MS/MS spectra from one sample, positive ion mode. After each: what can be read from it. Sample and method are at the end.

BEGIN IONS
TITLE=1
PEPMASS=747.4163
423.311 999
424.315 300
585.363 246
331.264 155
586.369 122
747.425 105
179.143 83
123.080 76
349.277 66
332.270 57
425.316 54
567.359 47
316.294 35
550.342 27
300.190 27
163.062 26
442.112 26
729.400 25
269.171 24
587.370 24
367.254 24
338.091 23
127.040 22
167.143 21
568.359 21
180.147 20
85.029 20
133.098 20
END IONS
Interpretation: Losses from the precursor: C6H10O5 to 585.363, C12H20O10 to 423.311. Eluted at 5.9 min.

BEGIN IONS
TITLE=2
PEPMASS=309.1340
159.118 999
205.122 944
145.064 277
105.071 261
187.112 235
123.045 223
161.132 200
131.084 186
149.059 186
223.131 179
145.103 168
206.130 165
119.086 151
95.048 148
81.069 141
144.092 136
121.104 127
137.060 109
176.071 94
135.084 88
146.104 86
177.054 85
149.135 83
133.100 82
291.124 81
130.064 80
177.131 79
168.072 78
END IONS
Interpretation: Best ion formula, uncertain: C16H21O6+. This scan alone may not settle the call. Confidence 0.88. Eluted at 1.8 min.
Peaks: 81.069 C6H9+; 105.071 C8H9+; 119.086 C9H11+ loss of C7H10O6; 123.045 C7H7O2+ loss of C9H14O4; 137.060 C8H9O2+ loss of C8H12O4; 145.064 C10H9O+ loss of C6H12O5; 161.132 C12H17+ loss of C4H4O6; 177.054 C10H9O3+ loss of C6H12O3; 187.112 C13H15O+ loss of C3H6O5; 205.122 C13H17O2+ loss of C3H4O4; 206.130 C13H18O2+•; 291.124 C16H19O5+ loss of H2O

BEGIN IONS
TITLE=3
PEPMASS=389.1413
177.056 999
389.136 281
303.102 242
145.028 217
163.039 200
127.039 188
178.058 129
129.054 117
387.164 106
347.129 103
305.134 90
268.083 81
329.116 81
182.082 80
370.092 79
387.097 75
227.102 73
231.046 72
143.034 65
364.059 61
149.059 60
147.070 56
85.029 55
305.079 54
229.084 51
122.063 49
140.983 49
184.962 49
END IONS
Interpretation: Fragments with one fitting formula: 143.034 C6H7O4+, 127.039 C6H7O3+, 85.029 C4H5O2+. Eluted at 1.0 min.

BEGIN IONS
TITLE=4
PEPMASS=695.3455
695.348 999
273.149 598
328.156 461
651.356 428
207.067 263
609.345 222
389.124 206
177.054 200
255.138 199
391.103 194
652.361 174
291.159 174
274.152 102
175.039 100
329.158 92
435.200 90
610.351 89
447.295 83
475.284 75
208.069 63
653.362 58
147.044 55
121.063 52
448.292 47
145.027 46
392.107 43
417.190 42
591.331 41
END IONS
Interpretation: Losses from the precursor: CO2 to 651.356, C3H2O3 to 609.345. Eluted at 3.9 min.

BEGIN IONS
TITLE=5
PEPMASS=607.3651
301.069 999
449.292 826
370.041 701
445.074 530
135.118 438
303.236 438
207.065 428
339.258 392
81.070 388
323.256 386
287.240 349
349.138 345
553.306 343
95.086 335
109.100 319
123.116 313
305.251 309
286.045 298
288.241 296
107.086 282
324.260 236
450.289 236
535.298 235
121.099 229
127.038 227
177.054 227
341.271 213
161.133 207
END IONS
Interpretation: Fragments with one fitting formula: 161.133 C12H17+, 123.116 C9H15+, 107.086 C8H11+, 95.086 C7H11+, 81.070 C6H9+. Eluted at 4.0 min.

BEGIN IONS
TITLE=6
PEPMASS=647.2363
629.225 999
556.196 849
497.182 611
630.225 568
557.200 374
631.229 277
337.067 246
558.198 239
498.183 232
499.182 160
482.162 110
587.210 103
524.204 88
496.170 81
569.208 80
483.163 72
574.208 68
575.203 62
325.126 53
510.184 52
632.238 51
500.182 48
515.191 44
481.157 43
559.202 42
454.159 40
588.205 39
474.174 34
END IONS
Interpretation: Losses from the precursor: H2O to 629.225. Candidate ion formulas, none certain: C31H37F2N4O7S+ (86% of fragment height); C30H36FN4O11+ (86% of fragment height). Eluted at 4.7 min.

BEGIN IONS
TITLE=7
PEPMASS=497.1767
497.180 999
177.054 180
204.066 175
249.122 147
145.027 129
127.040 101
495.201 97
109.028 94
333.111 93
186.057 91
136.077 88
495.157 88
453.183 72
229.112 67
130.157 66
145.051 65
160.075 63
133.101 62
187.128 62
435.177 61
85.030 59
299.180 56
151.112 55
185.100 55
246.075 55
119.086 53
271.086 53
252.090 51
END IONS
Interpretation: Fragments with one fitting formula: 151.112 C10H15O+, 133.101 C10H13+, 127.040 C6H7O3+, 119.086 C9H11+. Eluted at 1.4 min.

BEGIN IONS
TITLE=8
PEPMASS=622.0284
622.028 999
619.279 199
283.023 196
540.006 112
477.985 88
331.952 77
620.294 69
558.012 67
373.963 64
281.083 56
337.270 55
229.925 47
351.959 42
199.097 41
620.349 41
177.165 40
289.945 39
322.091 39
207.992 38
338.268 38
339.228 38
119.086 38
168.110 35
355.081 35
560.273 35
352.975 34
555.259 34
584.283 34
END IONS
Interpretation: Losses from the precursor: CH2O2 + H2O to 558.012. Fragments with one fitting formula: 119.086 C9H11+. Eluted at 6.6 min.

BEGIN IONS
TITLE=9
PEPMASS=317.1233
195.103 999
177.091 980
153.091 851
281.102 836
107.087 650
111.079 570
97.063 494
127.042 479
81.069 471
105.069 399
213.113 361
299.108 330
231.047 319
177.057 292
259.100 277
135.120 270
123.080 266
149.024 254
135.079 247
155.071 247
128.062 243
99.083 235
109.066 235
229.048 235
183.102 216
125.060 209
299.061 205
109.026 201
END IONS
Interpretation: Best ion formula, uncertain: C14H21O8+. Eluted at 2.0 min.

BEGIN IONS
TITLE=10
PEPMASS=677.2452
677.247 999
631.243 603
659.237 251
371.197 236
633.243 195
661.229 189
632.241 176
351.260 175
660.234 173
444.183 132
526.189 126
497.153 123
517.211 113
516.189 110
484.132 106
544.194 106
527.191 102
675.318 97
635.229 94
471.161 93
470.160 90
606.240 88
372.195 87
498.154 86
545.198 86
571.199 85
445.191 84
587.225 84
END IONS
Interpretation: Candidate ion formulas, none certain: C31H38FN4O12+ (81% of fragment height); C34H37N4O11+ (81% of fragment height). The first would be C31H37FN4O12 as [M+H]+. Assuming C31H38FN4O12+: fragment formulas: 659.237 C31H36FN4O11+, 633.243 C29H37N4O12+, 631.243 C30H36FN4O10+, 526.189 C28H29FNO8+. Eluted at 4.7 min.

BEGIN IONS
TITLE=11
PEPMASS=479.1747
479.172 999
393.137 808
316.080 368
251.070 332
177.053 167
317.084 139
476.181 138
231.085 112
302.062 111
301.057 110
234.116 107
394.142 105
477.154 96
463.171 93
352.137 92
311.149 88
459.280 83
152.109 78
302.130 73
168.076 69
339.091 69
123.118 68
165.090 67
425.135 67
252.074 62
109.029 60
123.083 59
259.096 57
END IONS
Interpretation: Fragments with one fitting formula: 109.029 C6H5O2+. Eluted at 1.7 min.

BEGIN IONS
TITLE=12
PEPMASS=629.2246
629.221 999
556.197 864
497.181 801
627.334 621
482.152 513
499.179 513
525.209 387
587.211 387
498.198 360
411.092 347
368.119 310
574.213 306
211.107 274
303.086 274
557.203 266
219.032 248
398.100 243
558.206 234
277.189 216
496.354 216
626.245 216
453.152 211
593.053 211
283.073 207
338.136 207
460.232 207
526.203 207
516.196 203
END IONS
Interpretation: Losses from the precursor: C5H8O4 to 497.181. Eluted at 5.4 min.

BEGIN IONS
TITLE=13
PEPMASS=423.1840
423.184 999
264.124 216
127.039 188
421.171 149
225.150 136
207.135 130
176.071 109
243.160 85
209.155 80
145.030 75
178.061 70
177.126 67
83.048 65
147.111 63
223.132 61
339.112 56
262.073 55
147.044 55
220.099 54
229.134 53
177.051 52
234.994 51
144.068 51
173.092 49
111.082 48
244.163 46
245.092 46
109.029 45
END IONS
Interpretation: Fragments with one fitting formula: 173.092 C7H13N2O3+, 127.039 C6H7O3+, 109.029 C6H5O2+. Eluted at 1.4 min.

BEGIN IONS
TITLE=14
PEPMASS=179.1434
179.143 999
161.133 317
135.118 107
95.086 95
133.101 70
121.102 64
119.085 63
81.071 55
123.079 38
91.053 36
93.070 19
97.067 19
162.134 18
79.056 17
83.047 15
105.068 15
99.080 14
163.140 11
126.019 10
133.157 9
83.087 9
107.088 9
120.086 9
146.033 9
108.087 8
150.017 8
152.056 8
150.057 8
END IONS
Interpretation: The ion is C12H19O+. This scan alone may not settle the call. Confidence 0.98. Eluted at 4.3 min.
Peaks: 81.071 C6H9+ loss of C6H10O; 93.070 C7H9+ loss of C5H10O; 95.086 C7H11+ loss of C5H8O; 99.080 C6H11O+ loss of C6H8; 121.102 C9H13+ loss of C3H6O; 133.101 C10H13+ loss of C2H6O; 135.118 C10H15+ loss of C2H4O; 161.133 C12H17+ loss of H2O; 179.143 C12H19O+ precursor

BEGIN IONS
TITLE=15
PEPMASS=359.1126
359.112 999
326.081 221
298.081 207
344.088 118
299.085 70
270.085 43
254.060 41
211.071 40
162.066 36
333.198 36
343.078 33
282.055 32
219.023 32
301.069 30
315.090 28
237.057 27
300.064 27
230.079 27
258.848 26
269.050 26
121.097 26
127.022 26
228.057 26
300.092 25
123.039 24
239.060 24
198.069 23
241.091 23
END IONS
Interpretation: Likely formula C19H18O7 ([M+H]+, ion C19H19O7+). Eluted at 6.1 min.

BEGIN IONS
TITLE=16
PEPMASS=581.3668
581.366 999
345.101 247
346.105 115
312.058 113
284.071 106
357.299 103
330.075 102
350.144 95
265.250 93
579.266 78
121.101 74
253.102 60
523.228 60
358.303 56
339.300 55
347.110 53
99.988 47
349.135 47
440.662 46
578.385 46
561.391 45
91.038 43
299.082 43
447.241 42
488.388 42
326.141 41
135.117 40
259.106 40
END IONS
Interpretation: Fragments with one fitting formula: 135.117 C10H15+, 121.101 C9H13+. Eluted at 7.5 min.

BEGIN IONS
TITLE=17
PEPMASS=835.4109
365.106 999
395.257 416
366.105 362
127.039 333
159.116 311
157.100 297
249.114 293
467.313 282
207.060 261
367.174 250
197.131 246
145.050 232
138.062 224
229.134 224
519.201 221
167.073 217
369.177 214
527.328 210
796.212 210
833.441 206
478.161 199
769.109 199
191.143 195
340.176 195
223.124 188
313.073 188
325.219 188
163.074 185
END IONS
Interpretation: No annotation. Eluted at 4.8 min.

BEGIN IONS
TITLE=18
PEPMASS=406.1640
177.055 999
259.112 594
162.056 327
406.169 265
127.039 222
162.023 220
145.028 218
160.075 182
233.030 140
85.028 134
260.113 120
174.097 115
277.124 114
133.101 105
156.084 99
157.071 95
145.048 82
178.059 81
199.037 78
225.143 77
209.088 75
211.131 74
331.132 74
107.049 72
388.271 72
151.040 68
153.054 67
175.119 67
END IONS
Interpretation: Fragments with one fitting formula: 133.101 C10H13+, 107.049 C7H7O+. Eluted at 1.5 min.

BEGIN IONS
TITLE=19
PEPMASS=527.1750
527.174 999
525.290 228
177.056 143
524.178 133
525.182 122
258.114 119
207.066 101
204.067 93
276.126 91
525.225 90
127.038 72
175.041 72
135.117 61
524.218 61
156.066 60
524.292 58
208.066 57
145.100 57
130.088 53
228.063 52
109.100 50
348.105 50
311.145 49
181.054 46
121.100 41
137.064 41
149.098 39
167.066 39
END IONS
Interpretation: The ion is C22H32NaO13+. This ion alone may not settle the call. Eluted at 2.1 min.

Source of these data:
Organism: Citrus sinensis
MS platform: maXis 4G
Preparation in this study: Leaves extracted with ethanol; LC-MS on a maXis 4G QTOF mass spectrometer.
Material: leaf
Extract: ethanol
Method: maXis 4G LC-MS
Dataset: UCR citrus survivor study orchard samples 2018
